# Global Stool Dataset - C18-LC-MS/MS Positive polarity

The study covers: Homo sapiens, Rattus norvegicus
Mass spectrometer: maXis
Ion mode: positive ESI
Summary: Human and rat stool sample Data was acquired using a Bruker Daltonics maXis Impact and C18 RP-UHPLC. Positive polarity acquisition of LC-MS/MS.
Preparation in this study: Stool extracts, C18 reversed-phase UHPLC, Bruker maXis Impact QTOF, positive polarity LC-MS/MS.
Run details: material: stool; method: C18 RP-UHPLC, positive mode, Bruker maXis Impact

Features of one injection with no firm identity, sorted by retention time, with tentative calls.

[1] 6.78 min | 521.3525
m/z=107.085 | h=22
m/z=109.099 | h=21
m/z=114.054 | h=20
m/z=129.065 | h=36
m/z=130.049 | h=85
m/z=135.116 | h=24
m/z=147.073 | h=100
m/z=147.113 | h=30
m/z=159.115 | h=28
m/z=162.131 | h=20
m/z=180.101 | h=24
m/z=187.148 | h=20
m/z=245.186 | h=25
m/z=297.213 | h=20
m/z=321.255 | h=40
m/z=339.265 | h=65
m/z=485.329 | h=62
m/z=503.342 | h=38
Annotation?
Precursor loses H2O to 503.342, 2 H2O to 485.329. Fragments with one fitting formula: 135.116 C10H15+, 130.049 C5H8NO3+, 129.065 C5H9N2O2+, 114.054 C5H8NO2+, 107.085 C8H11+. No confident formula. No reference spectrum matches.

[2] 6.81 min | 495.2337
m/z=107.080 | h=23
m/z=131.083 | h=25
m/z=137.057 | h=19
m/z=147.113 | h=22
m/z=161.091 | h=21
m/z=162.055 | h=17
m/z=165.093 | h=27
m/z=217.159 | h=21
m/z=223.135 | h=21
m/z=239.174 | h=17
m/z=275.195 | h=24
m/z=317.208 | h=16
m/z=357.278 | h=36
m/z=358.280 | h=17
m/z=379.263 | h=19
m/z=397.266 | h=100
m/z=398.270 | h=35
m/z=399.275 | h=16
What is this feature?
Fragments with one fitting formula: 161.091 C6H13N2O3+. Formula candidates: C25H39N2O4S2+ (81% of fragment height). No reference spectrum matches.

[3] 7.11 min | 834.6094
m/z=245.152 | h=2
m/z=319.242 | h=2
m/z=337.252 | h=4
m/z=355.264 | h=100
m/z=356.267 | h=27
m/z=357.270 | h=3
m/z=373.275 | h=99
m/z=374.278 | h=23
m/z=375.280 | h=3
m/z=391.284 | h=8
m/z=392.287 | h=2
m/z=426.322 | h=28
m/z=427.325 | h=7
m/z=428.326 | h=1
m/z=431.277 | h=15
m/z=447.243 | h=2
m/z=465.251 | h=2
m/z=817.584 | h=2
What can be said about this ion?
Composition C48H84NO10+; not identified further.
